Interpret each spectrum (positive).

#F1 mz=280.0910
104.105 / 27% C5H14NO+ choline
105.106 / 5%
110.070 / 8%
123.078 / 15% C6H12NaO+
198.114 / 4%
216.122 / 14%
221.018 / 100% C5H11NaO6P+ loss of C3H9N
222.024 / 6%
Call: [M+Na]+ of C8H20NO6P, probably Glycero-3-phosphocholine, C[N+](C)(C)CCOP(=O)([O-])OCC(O)CO. Class: Glycerophospholipids. Eluted at 0.3 min.
Candidates for C8H20NO6P [M+Na]+, with the chance of each: 0.88 Glycero-3-phosphocholine, C[N+](C)(C)CCOP(=O)([O-])OCC(O)CO; 0.12 something else

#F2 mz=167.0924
95.056 / 14%
103.055 / 42%
104.109 / 5%
107.063 / 6%
112.987 / 9%
118.918 / 6%
119.044 / 6%
120.076 / 23%
122.069 / 100% C6H8N3+ loss of CH3NO
123.074 / 10%
138.055 / 8%
139.099 / 53% C6H11N4+ loss of CO
140.078 / 6%
147.111 / 8%
150.066 / 6% C7H8N3O+ loss of NH3
167.089 / 15%
Call: Tentative composition C7H11N4O+. Eluted at 0.3 min.
Candidates for C7H10N4O [M+H]+, with the chance of each: 0.07 4-amino-5-formamidomethyl-2-methylpyrimidine, Cc1ncc(CNC=O)c(N)n1; 0.03 Cc1cnc(CNC=O)nc1N (in silico); 0.90 something else

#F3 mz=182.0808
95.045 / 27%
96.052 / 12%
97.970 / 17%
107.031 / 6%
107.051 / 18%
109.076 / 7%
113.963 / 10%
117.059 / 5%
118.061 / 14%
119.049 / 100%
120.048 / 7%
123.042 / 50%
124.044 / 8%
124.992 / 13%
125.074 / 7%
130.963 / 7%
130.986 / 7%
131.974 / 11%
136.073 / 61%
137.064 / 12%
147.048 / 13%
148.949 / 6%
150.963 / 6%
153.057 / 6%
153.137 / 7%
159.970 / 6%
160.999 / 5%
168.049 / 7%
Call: Ion formula C9H12NO3+; adduct and structure open. Eluted at 0.4 min.

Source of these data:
Source given for the study: animalia
Acquired on: maXis
Preparation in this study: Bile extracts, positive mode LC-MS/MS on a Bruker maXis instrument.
Material: bile
Method: positive mode LC-MS/MS, maXis
Study: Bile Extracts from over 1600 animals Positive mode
Keywords: Bile Acids, Animals, Bile Salts
MassIVE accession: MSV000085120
